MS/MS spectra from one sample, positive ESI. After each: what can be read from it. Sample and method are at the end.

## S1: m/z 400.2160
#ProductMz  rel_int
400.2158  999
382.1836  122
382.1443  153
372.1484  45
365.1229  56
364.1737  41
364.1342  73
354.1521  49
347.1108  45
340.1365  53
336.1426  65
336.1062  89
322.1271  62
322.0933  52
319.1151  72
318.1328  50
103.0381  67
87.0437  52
The ion is C16H34NO10+. This scan alone may not settle the call. Eluted at 3.1 min.

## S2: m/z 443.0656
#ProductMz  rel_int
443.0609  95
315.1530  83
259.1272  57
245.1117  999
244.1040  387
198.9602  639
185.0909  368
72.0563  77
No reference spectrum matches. Tentative formulas, best first: C18H20ClN2O7S+, score 0.14. Eluted at 2.8 min.

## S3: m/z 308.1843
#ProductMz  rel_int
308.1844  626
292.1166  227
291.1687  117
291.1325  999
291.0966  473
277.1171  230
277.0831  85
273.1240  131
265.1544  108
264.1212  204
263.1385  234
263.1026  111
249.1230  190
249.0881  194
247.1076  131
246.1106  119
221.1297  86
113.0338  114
Likely metal adduct ion. Eluted at 2.8 min.

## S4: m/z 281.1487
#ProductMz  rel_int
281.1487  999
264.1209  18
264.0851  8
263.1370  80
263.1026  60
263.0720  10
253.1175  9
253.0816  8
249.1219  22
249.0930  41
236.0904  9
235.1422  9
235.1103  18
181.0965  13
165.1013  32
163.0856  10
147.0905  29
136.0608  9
Tentative composition C14H21N2O4+. Eluted at 2.5 min.

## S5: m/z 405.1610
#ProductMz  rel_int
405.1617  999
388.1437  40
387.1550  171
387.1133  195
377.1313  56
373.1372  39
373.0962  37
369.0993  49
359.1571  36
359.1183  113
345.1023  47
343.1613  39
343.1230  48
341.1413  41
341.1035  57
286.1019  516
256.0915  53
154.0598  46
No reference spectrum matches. No confident formula. Precursor loses C2H6O to 359.1183. By mass alone: 154.0598 C6H8N3O2+. Eluted at 2.6 min.

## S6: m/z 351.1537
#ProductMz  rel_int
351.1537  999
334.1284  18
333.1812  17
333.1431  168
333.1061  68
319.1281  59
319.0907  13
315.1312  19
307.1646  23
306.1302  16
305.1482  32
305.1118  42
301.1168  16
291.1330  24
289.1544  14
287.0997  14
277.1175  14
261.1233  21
Tentative composition C17H23N2O6+. Eluted at 2.8 min.

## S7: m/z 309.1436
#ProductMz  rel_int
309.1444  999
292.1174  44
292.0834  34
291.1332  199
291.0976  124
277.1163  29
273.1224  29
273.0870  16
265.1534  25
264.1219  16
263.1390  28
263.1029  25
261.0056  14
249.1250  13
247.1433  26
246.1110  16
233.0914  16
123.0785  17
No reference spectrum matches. No confident formula. Precursor loses CH4O to 277.1163, 2 H2O to 273.1224, CO2 to 265.1534. Eluted at 2.5 min.

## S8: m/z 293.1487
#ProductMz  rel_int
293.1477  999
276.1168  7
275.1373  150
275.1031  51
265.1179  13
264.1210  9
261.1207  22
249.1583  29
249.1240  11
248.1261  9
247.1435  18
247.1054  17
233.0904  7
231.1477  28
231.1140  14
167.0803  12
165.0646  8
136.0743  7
Tentatively Epiderstatin, CC1CC(C)C(O)=NC1=CC(=O)CC1CC(=O)N=C(O)C1 (C15H20N2O4, [M+H]+). Eluted at 2.5 min.
Chance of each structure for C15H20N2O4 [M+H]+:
55% Epiderstatin, CC1CC(C)C(O)=NC1=CC(=O)CC1CC(=O)N=C(O)C1
3% CC1(C)CC(=N)C(=C(O)CC2CC(=O)NC(=O)C2)C(=O)C1
42% other

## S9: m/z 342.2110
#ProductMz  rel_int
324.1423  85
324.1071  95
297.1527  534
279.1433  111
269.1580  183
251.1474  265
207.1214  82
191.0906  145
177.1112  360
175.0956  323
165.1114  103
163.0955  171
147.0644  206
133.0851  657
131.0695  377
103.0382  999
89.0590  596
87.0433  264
Tentatively CCOC(=O)COCCOCCOCCOCCOCCO or a related isomer (C14H28O8, [M+NH4]+). Eluted at 2.7 min.
Chance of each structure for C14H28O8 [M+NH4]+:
42% CCOC(=O)COCCOCCOCCOCCOCCO
58% other

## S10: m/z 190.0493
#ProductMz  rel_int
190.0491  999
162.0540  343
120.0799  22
Tentatively Kynurenic acid, O=C(O)c1cc(=O)c2ccccc2[nH]1 (C10H7NO3, [M+H]+). Eluted at 2.5 min.
Chance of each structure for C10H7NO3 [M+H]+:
61% Kynurenic acid, O=C(O)c1cc(=O)c2ccccc2[nH]1
5% 8-hydroxy-2-quinolinecarboxylic acid, O=C(O)c1ccc2cccc(O)c2n1
34% other

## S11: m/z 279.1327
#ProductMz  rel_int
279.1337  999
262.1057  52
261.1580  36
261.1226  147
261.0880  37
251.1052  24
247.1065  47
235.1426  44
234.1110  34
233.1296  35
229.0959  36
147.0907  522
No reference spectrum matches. Tentative formulas, best first: C14H19N2O4+, score 0.95. If right, neutral C14H18N2O4, [M+H]+. Precursor loses NH3 to 262.1057, C5H8O4 to 147.0907. By mass alone: 147.0907 C9H11N2+. Eluted at 2.8 min.

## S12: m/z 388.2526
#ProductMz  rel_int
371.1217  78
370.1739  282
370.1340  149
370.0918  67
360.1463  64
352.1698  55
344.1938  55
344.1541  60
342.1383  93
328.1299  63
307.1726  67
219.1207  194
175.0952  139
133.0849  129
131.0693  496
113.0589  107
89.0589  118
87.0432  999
Main product ions: 175.0952 C8H15O4+, 133.0849 C6H13O3+, 131.0693 C6H11O3+, 113.0589 C6H9O2+, 89.0589 C4H9O2+, 87.0432 C4H7O2+. Tentatively Octaethylene glycol, OCCOCCOCCOCCOCCOCCOCCOCCO or a related isomer (C16H34O9, [M+NH4]+). Eluted at 2.8 min.
Chance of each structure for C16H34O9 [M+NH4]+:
43% Octaethylene glycol, OCCOCCOCCOCCOCCOCCOCCOCCO
57% other

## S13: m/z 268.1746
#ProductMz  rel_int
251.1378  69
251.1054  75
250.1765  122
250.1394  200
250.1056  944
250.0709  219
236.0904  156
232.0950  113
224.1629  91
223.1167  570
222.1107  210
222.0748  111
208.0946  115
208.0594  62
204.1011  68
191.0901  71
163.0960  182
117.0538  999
The ion is C11H26NO6+. This scan alone may not settle the call. Eluted at 2.5 min.

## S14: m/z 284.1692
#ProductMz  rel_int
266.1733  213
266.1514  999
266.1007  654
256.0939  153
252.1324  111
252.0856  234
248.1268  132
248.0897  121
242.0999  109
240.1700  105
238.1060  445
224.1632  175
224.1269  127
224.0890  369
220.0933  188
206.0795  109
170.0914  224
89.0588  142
The ion is C11H26NO7+. This scan alone may not settle the call. Eluted at 3.1 min.

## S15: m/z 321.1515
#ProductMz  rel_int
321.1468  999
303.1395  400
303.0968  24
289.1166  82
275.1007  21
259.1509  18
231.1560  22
The ion is C17H22NO5+. What was isolated is the M+1 isotope of that ion. Eluted at 2.4 min.

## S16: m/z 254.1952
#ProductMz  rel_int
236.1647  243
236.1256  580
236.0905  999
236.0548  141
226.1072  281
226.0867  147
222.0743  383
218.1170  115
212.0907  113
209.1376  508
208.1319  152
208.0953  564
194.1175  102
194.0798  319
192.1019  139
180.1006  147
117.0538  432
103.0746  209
Tentative composition C11H28NO5+. This scan alone may not settle the call. Eluted at 2.5 min.

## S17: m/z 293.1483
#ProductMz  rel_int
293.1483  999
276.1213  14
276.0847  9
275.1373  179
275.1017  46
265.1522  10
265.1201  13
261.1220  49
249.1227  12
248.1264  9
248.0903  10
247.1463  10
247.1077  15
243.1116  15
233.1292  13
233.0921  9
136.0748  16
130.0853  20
Tentative composition C15H21N2O4+. Eluted at 2.8 min.

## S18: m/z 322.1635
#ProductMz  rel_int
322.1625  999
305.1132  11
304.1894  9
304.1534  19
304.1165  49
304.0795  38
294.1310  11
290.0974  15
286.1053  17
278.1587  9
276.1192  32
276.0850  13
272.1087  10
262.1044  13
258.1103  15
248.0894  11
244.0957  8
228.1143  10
Tentative composition C17H24NO5+. This ion alone may not settle the call. Eluted at 2.9 min.

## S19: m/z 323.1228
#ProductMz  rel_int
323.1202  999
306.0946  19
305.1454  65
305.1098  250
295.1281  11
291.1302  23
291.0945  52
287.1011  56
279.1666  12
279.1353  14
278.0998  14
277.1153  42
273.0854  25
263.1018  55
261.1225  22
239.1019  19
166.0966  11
The ion is C15H19N2O6+. Eluted at 2.3 min.

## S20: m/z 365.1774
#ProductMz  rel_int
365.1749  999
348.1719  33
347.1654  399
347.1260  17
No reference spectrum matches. Tentative formulas, best first: C20H29O4S+, score 0.58. If right, neutral C20H28O4S, [M+H]+. Precursor loses H2O to 347.1654. Eluted at 2.7 min.

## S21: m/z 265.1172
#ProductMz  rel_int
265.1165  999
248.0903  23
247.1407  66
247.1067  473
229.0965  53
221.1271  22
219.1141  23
Tentative composition C13H17N2O4+. May be an in-source fragment. Eluted at 2.4 min.

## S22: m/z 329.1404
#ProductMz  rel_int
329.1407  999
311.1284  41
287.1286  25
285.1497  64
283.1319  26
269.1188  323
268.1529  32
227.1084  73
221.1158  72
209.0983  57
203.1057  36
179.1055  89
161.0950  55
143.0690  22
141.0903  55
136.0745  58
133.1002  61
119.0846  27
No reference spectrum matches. Tentative formulas, best first: C16H25O5S+, score 0.88. If right, neutral C16H24O5S, [M+H]+. Precursor loses H2O to 311.1284, CO2 to 285.1497, C2H4O2 to 269.1188. By mass alone: 143.0690 C7H11O3+, 141.0903 C8H13O2+, 133.1002 C10H13+, 119.0846 C9H11+. Eluted at 3.1 min.

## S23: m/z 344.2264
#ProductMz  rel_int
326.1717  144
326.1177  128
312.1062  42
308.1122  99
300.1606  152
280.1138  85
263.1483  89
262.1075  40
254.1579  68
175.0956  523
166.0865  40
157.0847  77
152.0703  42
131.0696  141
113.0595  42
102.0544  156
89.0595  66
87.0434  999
Tentative composition C14H34NO8+. Eluted at 2.4 min.
Chance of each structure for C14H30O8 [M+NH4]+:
30% heptaethylene glycol, OCCOCCOCCOCCOCCOCCOCCO
70% other

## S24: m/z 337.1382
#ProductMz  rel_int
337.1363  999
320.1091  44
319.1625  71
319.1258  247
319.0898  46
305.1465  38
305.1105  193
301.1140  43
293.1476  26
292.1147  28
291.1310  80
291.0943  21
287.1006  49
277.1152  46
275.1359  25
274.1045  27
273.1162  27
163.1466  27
Fragments: 319.1258 C16H19N2O5+, 305.1105 C15H17N2O5+, 291.1310 C15H19N2O4+. Tentative composition C16H21N2O6+. Eluted at 2.8 min.

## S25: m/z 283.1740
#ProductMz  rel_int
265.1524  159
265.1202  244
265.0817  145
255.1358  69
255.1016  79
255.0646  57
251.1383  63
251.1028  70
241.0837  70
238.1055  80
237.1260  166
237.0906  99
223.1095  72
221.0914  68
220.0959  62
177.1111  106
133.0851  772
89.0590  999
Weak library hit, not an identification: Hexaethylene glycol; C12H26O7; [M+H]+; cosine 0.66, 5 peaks. Tentative formulas, best first: C12H27O7+, score 0.17. By mass alone: 133.0851 C6H13O3+, 89.0590 C4H9O2+. Often a marker: 133.0851 (polyethylene glycol unit), 89.0590 (polyethylene glycol unit); isomers are possible. Eluted at 3.0 min.

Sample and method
Source given for the study: environmental samples
Mass spectrometer: LTQ Orbitrap Elite
Run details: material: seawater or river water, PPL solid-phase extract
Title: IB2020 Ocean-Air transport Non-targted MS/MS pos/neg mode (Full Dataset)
